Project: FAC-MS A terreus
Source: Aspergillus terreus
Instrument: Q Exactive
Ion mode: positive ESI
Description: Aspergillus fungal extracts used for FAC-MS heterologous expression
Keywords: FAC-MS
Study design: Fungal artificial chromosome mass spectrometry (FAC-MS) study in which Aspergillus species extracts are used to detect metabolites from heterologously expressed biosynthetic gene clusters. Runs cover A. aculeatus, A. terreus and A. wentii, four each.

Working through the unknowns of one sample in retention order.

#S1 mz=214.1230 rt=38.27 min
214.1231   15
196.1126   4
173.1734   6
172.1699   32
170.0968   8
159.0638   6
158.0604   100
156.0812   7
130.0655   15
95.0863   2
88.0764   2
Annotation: Small ions: 170.0968 C12H12N+, 156.0812 C11H10N+, 130.0655 C9H8N+.

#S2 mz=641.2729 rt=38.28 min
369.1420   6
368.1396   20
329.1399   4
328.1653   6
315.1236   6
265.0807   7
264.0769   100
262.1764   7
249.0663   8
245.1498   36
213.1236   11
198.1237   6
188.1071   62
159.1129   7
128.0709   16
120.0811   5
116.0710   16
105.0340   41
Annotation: Small ions: 159.1129 C7H15N2O2+, 128.0709 C6H10NO2+, 116.0710 C5H10NO2+.

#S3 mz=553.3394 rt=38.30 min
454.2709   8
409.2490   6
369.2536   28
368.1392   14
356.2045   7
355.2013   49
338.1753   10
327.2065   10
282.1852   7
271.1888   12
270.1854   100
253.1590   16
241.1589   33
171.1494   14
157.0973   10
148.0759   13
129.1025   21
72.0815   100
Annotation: Small ions: 171.1494 C9H19N2O+, 157.0973 C7H13N2O2+, 129.1025 C6H13N2O+.

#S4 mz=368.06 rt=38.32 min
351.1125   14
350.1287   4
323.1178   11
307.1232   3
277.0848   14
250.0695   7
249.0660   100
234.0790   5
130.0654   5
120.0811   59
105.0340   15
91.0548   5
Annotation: Small ions: 130.0654 C9H8N+, 120.0811 C8H10N+. Commonly read as 120.0811 (phenylalanine immonium), though other structures fit.

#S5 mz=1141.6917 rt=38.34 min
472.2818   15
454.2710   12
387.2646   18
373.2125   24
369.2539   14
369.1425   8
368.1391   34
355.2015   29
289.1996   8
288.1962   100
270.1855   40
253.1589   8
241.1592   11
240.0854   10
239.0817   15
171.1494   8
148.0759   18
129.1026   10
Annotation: Small ions: 171.1494 C9H19N2O+, 129.1026 C6H13N2O+.

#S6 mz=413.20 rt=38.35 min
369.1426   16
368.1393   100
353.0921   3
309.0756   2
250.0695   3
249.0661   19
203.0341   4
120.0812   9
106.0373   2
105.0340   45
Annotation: Small ions: 120.0812 C8H10N+.

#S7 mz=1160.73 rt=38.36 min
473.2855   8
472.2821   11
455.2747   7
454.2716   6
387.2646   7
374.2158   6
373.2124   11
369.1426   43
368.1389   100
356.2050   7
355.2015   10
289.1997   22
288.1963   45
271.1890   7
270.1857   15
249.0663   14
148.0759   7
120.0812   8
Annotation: Small ions: 120.0812 C8H10N+.

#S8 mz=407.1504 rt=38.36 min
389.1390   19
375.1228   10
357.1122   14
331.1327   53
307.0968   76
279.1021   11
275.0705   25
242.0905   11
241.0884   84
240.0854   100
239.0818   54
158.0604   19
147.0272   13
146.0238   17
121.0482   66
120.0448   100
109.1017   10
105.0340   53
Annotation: Small ions: 109.1017 C8H13+.

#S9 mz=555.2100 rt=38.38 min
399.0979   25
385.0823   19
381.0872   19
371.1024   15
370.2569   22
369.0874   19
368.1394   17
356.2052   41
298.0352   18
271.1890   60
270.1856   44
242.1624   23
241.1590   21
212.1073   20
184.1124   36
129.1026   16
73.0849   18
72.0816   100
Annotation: Small ions: 129.1026 C6H13N2O+.

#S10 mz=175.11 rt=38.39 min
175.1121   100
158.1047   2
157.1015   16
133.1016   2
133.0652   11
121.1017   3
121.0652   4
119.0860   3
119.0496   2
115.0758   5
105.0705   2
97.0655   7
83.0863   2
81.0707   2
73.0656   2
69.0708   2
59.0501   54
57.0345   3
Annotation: Small ions: 121.1017 C9H13+, 119.0860 C9H11+, 115.0758 C6H11O2+, 97.0655 C6H9O+.

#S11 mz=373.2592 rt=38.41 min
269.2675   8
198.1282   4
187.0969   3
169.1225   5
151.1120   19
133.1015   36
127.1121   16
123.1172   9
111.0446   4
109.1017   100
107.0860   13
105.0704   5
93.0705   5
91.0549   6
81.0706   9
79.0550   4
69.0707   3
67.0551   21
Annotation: Small ions: 169.1225 C10H17O2+, 151.1120 C10H15O+, 133.1015 C10H13+, 127.1121 C8H15O+, 123.1172 C9H15+, 109.1017 C8H13+, 107.0860 C8H11+, 105.0704 C8H9+, 91.0549 C7H7+.

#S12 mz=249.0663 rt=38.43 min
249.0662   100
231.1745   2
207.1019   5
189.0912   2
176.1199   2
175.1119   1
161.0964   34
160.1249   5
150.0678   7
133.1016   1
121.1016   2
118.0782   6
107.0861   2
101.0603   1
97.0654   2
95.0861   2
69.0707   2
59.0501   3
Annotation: Small ions: 121.1016 C9H13+, 107.0861 C8H11+, 95.0861 C7H11+.

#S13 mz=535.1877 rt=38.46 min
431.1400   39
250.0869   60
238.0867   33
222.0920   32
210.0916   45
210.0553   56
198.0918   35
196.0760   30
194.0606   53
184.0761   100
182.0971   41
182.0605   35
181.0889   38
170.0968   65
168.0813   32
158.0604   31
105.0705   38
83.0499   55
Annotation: Small ions: 170.0968 C12H12N+, 168.0813 C12H10N+, 105.0705 C8H9+.

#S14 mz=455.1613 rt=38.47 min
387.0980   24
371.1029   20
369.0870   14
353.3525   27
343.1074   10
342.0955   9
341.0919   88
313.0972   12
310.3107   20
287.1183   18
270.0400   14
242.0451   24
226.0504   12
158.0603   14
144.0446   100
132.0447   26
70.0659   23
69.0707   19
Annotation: Likely calcium adduct ion: CaC18H29N3O8+. Estimated probability 0.52.

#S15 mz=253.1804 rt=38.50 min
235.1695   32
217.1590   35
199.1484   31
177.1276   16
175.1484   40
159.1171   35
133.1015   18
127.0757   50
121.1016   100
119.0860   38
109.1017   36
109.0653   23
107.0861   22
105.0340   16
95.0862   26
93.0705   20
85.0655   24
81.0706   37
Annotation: Small ions: 133.1015 C10H13+, 127.0757 C7H11O2+, 121.1016 C9H13+, 119.0860 C9H11+, 109.1017 C8H13+, 109.0653 C7H9O+, 107.0861 C8H11+, 95.0862 C7H11+, 93.0705 C7H9+.

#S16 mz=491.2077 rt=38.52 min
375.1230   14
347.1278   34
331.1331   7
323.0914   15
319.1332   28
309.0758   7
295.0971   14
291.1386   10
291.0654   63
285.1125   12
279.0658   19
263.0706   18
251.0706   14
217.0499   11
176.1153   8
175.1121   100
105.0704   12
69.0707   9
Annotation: Small ions: 105.0704 C8H9+.

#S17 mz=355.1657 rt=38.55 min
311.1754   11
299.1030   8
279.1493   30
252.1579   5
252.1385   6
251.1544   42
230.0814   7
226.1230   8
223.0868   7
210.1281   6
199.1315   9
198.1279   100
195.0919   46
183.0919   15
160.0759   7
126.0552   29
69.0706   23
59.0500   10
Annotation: Likely calcium adduct ion: CaC11H29N3O7+. Estimated probability 0.64.

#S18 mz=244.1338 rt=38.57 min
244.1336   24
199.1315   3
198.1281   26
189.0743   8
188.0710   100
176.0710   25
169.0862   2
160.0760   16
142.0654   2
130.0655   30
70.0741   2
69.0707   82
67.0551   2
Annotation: Small ions: 130.0655 C9H8N+. Commonly read as 130.0655 (indole methylene), though other structures fit.

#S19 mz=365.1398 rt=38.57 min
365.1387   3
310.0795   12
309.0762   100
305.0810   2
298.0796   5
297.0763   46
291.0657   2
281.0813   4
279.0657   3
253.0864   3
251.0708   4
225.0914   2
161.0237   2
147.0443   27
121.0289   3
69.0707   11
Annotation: No confident match or formula.

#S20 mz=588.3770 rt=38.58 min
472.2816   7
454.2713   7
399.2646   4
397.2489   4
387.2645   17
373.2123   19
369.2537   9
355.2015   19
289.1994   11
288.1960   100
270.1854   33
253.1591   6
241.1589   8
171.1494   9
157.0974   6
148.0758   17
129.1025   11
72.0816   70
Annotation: Small ions: 171.1494 C9H19N2O+, 157.0974 C7H13N2O2+, 129.1025 C6H13N2O+.

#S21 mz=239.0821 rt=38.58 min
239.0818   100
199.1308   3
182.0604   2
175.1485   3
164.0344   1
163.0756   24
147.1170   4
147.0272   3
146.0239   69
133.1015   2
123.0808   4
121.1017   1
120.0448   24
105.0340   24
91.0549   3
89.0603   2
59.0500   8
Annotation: Small ions: 147.1170 C11H15+, 123.0808 C8H11O+.

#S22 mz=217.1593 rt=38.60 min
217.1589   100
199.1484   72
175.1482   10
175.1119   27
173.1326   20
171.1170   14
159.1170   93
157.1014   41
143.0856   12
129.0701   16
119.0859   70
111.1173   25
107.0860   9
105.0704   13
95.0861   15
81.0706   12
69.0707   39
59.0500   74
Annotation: Small ions: 173.1326 C13H17+, 171.1170 C13H15+, 159.1170 C12H15+, 157.1014 C12H13+, 143.0856 C11H11+, 129.0701 C10H9+, 119.0859 C9H11+, 111.1173 C8H15+, 107.0860 C8H11+, 105.0704 C8H9+, 95.0861 C7H11+.

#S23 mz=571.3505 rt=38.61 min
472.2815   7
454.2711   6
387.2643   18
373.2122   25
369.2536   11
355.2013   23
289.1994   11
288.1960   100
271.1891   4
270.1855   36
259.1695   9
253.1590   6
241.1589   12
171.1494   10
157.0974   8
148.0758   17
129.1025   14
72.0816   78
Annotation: Small ions: 171.1494 C9H19N2O+, 157.0974 C7H13N2O2+, 129.1025 C6H13N2O+.

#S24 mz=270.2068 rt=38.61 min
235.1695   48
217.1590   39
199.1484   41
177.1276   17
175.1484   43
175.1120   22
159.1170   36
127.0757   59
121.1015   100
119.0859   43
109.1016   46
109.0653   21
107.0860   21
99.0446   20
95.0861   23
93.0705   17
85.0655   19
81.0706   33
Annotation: Small ions: 127.0757 C7H11O2+, 121.1015 C9H13+, 109.1016 C8H13+, 109.0653 C7H9O+, 107.0860 C8H11+, 99.0446 C5H7O2+, 95.0861 C7H11+, 93.0705 C7H9+.

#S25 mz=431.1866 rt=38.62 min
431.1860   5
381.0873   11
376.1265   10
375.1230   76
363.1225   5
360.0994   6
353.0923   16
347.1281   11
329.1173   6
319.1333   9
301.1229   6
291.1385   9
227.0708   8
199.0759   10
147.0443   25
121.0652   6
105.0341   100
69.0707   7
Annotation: Small ions: 121.0652 C8H9O+.
